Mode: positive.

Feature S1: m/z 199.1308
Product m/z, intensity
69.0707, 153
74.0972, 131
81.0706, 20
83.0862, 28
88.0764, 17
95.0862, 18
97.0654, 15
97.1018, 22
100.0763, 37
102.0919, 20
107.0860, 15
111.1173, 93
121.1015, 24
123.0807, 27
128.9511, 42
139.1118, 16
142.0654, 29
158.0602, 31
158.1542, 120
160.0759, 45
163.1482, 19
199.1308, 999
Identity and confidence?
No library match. No formula scored well. Low-mass fragments fit 123.0807 C8H11O+. Retention 43.1 min.

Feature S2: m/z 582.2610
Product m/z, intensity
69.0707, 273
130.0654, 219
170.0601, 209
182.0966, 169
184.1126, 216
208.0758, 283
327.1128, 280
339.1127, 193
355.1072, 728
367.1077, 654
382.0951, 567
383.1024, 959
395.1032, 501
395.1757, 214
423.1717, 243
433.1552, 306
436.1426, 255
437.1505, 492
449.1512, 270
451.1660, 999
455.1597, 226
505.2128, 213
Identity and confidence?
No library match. No formula scored well. Low-mass fragments fit 130.0654 C9H8N+. Retention 43.2 min.

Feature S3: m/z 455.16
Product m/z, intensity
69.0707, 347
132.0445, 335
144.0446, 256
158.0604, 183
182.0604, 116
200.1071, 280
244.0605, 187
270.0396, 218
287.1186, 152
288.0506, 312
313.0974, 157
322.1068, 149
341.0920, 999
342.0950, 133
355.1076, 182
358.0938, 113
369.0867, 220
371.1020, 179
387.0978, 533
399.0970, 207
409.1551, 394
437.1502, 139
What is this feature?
Likely calcium adduct ion: CaC15H32N4O7Cl+. Retention 43.2 min.

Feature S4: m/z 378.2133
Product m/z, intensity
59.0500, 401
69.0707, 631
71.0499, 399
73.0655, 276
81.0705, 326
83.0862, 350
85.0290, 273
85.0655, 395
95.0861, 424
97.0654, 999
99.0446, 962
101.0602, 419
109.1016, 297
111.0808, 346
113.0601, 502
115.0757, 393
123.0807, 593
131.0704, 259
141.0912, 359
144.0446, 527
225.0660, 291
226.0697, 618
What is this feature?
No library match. No formula scored well. Low-mass fragments fit 141.0912 C8H13O2+, 131.0704 C6H11O3+, 123.0807 C8H11O+, 115.0757 C6H11O2+, 113.0601 C6H9O2+, 111.0808 C7H11O+, 109.1016 C8H13+, 101.0602 C5H9O2+, 99.0446 C5H7O2+, 97.0654 C6H9O+, 95.0861 C7H11+, 85.0290 C4H5O2+, 83.0862 C6H11+, 81.0705 C6H9+. Retention 43.2 min.

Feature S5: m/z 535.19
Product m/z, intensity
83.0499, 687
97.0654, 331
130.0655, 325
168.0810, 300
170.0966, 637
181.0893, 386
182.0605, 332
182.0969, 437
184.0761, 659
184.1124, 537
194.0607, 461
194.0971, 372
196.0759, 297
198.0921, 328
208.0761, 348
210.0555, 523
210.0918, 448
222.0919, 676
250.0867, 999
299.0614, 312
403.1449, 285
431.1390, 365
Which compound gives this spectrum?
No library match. No formula scored well. Low-mass fragments fit 170.0966 C12H12N+, 130.0655 C9H8N+, 97.0654 C6H9O+. Retention 43.2 min.

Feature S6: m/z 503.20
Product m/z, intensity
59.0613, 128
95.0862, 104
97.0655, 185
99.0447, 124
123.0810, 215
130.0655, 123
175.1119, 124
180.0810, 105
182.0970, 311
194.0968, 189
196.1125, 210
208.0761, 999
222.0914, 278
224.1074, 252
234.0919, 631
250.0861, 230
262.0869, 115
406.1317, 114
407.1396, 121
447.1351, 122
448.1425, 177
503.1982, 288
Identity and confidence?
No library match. No formula scored well. Low-mass fragments fit 130.0655 C9H8N+, 123.0810 C8H11O+, 99.0447 C5H7O2+, 97.0655 C6H9O+, 95.0862 C7H11+. Retention 43.2 min.

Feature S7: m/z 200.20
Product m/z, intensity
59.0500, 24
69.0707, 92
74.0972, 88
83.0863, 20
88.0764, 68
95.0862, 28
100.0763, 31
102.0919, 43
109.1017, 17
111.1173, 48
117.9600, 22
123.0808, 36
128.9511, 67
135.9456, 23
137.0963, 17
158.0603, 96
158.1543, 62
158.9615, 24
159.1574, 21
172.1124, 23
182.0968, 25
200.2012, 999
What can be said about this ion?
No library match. No formula scored well. Low-mass fragments fit 158.1543 C9H20NO+, 111.1173 C8H15+, 102.0919 C5H12NO+, 100.0763 C5H10NO+. Retention 43.2 min.

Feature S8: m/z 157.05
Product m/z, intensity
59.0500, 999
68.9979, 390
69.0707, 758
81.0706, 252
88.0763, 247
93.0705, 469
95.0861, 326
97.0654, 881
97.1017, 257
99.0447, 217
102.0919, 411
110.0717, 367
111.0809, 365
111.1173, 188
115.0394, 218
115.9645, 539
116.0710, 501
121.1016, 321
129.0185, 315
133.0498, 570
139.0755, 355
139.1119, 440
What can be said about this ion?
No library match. No formula scored well. Low-mass fragments fit 129.0185 C5H5O4+, 115.0394 C5H7O3+, 99.0447 C5H7O2+, 97.0654 C6H9O+. Retention 43.3 min.

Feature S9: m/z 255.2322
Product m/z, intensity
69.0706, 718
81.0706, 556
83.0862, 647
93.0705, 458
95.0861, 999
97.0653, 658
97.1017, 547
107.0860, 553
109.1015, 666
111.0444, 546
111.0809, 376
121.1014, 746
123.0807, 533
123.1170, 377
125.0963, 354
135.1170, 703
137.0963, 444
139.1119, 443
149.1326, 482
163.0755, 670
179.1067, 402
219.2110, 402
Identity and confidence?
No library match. No formula scored well. Low-mass fragments fit 139.1119 C9H15O+, 125.0963 C8H13O+, 123.1170 C9H15+, 111.0809 C7H11O+, 109.1015 C8H13+, 97.1017 C7H13+, 97.0653 C6H9O+, 95.0861 C7H11+. Retention 43.3 min.

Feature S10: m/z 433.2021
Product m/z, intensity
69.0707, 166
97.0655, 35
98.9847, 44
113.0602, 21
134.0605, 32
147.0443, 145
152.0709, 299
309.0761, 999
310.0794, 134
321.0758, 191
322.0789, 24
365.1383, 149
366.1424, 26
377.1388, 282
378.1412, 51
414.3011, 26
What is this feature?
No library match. No formula scored well. Low-mass fragments fit 152.0709 C8H10NO2+. Retention 43.3 min.

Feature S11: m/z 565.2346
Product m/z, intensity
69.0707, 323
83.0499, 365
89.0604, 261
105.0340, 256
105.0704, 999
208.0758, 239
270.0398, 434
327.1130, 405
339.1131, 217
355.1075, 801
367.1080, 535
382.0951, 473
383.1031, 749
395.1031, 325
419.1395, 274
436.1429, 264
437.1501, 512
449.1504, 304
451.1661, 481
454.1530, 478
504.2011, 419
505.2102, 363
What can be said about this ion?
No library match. No formula scored well. Low-mass fragments fit 105.0704 C8H9+, 89.0604 C4H9O2+. Retention 43.3 min.

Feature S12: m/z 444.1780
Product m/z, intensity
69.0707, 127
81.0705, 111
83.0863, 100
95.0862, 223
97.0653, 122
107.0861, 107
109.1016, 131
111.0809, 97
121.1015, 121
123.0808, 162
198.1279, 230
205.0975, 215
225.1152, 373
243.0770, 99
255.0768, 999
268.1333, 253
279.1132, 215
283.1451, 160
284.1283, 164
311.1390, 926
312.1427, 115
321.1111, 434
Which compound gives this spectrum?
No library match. No formula scored well. Low-mass fragments fit 123.0808 C8H11O+, 121.1015 C9H13+, 111.0809 C7H11O+, 109.1016 C8H13+, 107.0861 C8H11+, 97.0653 C6H9O+, 95.0862 C7H11+, 81.0705 C6H9+. Retention 43.3 min.

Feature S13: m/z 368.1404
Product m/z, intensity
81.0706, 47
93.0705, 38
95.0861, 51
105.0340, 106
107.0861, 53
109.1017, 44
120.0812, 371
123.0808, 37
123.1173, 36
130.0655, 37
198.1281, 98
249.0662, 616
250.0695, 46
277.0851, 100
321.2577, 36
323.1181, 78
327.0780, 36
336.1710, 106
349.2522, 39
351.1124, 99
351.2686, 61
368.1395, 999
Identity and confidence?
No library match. No formula scored well. Low-mass fragments fit 130.0655 C9H8N+, 123.1173 C9H15+, 123.0808 C8H11O+, 120.0812 C8H10N+, 109.1017 C8H13+, 107.0861 C8H11+, 95.0861 C7H11+, 93.0705 C7H9+. Retention 43.3 min.

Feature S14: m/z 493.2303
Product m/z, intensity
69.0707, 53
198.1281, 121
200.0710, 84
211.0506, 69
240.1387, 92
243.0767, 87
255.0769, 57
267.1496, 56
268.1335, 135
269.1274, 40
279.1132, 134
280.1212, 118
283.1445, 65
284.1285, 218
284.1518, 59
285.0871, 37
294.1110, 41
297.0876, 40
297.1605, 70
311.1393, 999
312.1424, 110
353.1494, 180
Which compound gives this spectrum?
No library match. No formula scored well. Retention 43.4 min.

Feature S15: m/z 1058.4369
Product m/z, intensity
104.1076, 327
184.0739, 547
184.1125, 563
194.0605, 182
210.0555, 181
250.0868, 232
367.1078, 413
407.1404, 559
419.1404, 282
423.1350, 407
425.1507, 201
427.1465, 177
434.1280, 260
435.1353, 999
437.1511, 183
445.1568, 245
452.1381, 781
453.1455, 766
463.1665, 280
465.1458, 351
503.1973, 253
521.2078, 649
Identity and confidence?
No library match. No formula scored well. Low-mass fragments fit 104.1076 C5H14NO+. Retention 43.4 min.

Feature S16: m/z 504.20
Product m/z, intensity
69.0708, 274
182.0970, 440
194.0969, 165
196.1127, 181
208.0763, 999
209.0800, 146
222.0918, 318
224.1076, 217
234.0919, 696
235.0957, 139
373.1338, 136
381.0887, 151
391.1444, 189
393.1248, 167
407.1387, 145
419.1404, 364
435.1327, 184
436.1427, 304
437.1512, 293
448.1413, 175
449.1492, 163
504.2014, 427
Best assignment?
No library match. No formula scored well. Retention 43.4 min.

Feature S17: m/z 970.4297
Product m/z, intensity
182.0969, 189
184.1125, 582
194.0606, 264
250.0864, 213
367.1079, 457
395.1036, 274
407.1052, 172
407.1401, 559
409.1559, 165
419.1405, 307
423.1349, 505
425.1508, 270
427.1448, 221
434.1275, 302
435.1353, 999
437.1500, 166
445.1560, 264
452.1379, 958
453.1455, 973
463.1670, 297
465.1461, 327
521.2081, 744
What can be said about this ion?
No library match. No formula scored well. Retention 43.4 min.

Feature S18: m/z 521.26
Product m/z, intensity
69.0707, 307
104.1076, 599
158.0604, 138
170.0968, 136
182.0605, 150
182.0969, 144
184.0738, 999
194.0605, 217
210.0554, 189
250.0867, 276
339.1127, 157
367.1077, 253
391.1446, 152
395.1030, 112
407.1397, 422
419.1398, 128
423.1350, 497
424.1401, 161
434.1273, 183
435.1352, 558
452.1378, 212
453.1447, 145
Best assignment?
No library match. No formula scored well. Low-mass fragments fit 170.0968 C12H12N+, 104.1076 C5H14NO+. Retention 43.5 min.

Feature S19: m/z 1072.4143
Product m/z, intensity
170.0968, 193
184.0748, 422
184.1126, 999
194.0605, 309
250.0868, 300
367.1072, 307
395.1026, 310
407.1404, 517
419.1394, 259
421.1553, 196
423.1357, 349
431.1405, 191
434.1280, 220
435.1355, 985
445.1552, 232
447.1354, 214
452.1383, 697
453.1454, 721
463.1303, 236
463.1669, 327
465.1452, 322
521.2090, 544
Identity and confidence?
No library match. No formula scored well. Low-mass fragments fit 170.0968 C12H12N+. Retention 43.5 min.

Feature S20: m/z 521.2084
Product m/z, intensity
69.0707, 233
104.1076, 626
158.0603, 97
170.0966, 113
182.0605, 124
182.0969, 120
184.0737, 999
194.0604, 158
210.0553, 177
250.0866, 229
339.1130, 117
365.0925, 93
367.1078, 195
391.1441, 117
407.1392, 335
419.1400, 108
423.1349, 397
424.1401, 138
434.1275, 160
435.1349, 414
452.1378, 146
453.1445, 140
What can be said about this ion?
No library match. No formula scored well. Low-mass fragments fit 170.0966 C12H12N+, 104.1076 C5H14NO+. Retention 43.5 min.

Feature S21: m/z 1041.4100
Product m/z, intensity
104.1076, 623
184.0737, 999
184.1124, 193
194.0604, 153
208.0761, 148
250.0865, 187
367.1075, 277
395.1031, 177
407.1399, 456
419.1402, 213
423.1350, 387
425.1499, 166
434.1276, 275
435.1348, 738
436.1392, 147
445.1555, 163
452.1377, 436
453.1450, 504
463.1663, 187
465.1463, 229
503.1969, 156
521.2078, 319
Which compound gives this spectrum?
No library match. No formula scored well. Low-mass fragments fit 104.1076 C5H14NO+. Retention 43.5 min.

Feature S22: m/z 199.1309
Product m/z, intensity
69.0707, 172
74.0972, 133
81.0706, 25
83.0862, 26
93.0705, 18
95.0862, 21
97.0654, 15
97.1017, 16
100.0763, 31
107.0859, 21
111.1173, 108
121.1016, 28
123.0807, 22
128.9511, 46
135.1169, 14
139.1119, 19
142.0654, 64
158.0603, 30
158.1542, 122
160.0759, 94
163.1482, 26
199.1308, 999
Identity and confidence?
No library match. No formula scored well. Low-mass fragments fit 123.0807 C8H11O+. Retention 43.5 min.

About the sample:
Source: Aspergillus terreus
Instrument: Q Exactive
Dataset: FAC-MS A terreus
Keywords: FAC-MS
